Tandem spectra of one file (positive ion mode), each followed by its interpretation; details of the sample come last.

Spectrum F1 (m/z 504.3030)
  peak_mz 103.0306 height 6
  peak_mz 104.1166 height 4
  peak_mz 341.3022 height 4 ann C21H41O3+
  peak_mz 432.9464 height 4
  peak_mz 443.2547 height 28
  peak_mz 445.2613 height 8
  peak_mz 461.2652 height 100 ann C21H43NaO7P+ (loss of C2H5N)
  peak_mz 462.2624 height 7
  peak_mz 463.2591 height 4
  peak_mz 504.3035 height 68 ann C23H48NNaO7P+ precursor
Interpretation: Probably LPE 18:0, C23H48NO7P, as [M+Na]+. Estimated probability 0.75. Observed at 628 s.

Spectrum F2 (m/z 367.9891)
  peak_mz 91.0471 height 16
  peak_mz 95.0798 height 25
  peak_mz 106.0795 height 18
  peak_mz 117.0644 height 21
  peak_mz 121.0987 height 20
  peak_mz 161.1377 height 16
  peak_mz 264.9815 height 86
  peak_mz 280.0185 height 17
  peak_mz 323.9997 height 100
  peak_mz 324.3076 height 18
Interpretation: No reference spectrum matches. No formula scored well. Losses from the precursor: CO2 to 323.9997. Small ions: 161.1377 C6H17N4O+, 117.0644 C4H9N2O2+. Observed at 633 s.

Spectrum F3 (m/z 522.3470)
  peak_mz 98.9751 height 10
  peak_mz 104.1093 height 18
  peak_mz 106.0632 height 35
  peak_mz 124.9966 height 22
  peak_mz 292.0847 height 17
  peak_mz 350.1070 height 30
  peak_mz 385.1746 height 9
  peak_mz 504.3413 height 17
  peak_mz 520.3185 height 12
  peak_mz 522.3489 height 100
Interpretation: Tentative composition C26H53NO7P+. This scan alone may not settle the call. Observed at 635 s.

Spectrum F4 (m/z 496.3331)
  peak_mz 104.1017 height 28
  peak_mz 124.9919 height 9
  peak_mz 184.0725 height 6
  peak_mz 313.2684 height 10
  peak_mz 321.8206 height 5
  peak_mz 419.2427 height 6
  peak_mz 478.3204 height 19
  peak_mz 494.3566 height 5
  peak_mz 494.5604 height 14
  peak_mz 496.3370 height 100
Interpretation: Tentative composition C24H51NO7P+. Observed at 650 s.

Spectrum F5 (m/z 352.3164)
  peak_mz 45.9747 height 11
  peak_mz 95.0921 height 11
  peak_mz 105.0708 height 12
  peak_mz 109.0998 height 23 ann C8H13+
  peak_mz 111.0722 height 11
  peak_mz 307.2972 height 15 ann C21H39O+ (loss of CH3NO)
  peak_mz 317.2780 height 17
  peak_mz 335.2923 height 100 ann C22H39O2+ (loss of NH3)
  peak_mz 336.2931 height 56
  peak_mz 352.3116 height 40
Interpretation: Tentative composition C22H42NO2+. This scan alone may not settle the call. Estimated probability 0.60. Observed at 653 s.

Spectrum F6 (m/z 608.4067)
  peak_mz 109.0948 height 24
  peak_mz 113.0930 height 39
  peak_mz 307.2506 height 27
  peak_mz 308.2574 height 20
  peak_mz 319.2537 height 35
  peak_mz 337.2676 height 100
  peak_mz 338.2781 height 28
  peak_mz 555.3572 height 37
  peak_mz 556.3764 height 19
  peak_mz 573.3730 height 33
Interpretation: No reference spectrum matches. No formula scored well. Losses from the precursor: H2O + NH3 to 573.3730. Observed at 668 s.

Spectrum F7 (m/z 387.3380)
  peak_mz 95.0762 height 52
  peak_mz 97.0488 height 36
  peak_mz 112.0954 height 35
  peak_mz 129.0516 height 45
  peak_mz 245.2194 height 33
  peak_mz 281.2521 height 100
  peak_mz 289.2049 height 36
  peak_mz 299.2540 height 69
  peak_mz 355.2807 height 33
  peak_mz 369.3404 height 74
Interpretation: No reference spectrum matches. No formula scored well. Observed at 677 s.

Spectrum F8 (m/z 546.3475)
  peak_mz 104.1046 height 34
  peak_mz 105.1059 height 3
  peak_mz 341.3029 height 2
  peak_mz 414.2835 height 2
  peak_mz 487.2772 height 65 ann C23H45NaO7P+ (loss of C3H9N)
  peak_mz 488.2799 height 21
  peak_mz 489.2850 height 3
  peak_mz 546.3482 height 100 ann C26H54NNaO7P+ precursor
Interpretation: A weak lead: LPC 18:0, C26H54NO7P, [M+Na]+. This scan alone may not settle the call. Estimated probability 0.61. Observed at 686 s.

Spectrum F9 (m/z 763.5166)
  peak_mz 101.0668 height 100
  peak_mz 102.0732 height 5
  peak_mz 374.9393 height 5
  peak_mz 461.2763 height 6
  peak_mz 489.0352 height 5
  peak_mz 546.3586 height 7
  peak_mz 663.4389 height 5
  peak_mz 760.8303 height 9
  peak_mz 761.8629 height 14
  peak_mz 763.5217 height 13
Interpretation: Tentative composition C42H77NaO8P+. Another ion of the same compound would help confirm this. Some main peaks are unassigned, so the spectrum may be mixed. Observed at 704 s.

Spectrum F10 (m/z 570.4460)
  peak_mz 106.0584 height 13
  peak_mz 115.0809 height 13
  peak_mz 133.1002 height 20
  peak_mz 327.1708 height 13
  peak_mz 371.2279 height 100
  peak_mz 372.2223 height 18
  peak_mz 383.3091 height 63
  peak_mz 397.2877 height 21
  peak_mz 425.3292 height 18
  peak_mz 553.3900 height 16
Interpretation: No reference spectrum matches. No formula scored well. Small ions: 133.1002 C10H13+. Observed at 705 s.

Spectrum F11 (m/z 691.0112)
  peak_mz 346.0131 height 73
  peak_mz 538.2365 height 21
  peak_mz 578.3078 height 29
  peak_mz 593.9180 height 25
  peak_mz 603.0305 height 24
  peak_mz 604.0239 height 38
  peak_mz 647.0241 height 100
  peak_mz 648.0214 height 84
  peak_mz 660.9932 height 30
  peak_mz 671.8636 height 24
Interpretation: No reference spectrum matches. No formula scored well. Losses from the precursor: CO2 to 647.0241. Observed at 912 s.

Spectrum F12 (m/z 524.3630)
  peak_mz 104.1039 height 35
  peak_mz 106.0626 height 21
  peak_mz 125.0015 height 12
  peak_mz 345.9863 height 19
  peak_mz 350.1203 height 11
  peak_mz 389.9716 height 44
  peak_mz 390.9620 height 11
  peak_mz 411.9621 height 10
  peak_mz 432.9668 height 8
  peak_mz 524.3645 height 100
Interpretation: Tentative composition C26H55NO7P+. This scan alone may not settle the call. Observed at 913 s.

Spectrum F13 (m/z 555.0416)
  peak_mz 97.0033 height 16 ann C3HN2O2+
  peak_mz 98.0029 height 13
  peak_mz 112.0173 height 25
  peak_mz 125.0043 height 25 ann C6H5OS+
  peak_mz 277.0200 height 25
  peak_mz 293.0397 height 31
  peak_mz 324.0603 height 100
  peak_mz 368.0483 height 16
  peak_mz 396.0455 height 54
  peak_mz 461.9566 height 17
Interpretation: Tentative composition C19H19N6O8S3+. This scan alone may not settle the call. Estimated probability 0.67. Observed at 931 s.

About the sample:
Organism: Homo sapiens
Acquired on: micrOTOF-Q II
Study design: Metabolomics and lipidomics of cells infected with SARS-CoV-2 to find biomarkers of the inflammatory condition.
Method: HPLC-MS, micrOTOF-Q II
Dataset: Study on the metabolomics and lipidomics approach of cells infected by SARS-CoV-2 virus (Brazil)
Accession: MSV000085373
